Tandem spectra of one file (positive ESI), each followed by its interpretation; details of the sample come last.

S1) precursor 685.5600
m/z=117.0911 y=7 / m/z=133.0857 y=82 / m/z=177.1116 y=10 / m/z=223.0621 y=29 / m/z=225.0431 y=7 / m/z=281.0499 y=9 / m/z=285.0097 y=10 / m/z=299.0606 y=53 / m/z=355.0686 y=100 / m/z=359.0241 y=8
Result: Likely siloxane background ion. Confidence 0.95. Elutes at 12.9 min.

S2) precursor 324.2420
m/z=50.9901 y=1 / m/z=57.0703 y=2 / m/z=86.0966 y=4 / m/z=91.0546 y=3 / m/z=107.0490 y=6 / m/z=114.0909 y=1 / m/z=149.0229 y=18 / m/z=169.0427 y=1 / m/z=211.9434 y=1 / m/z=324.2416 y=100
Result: Small ions: 91.0546 C7H7+, 86.0966 C5H12N+, 57.0703 C4H9+. Elutes at 8.2 min.

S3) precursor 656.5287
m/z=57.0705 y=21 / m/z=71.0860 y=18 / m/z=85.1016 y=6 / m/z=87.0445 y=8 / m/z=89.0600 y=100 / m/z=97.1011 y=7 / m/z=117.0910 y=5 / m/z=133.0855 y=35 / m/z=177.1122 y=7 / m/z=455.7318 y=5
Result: Likely CCCCCCCCCCCCCCCCOCCOCCOCCOCCOCCOCCOCCOCCOCCO or a close isomer (C34H70O10, [M+NH4]+). Confidence 0.71. Elutes at 11.9 min.
Possible structures for C34H70O10 [M+NH4]+ (probability): CCCCCCCCCCCCCCCCOCCOCCOCCOCCOCCOCCOCCOCCOCCO 71%; something else 29%
Annotated peaks: 117.0910: C6H13O2+; 97.1011: C7H13+; 87.0445: C4H7O2+; 85.1016: C6H13+; 71.0860: C5H11+; 57.0705: C4H9+

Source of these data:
Listed for the study as a whole: Bacteria, Fungi
MS platform: Q Exactive Plus
Sample: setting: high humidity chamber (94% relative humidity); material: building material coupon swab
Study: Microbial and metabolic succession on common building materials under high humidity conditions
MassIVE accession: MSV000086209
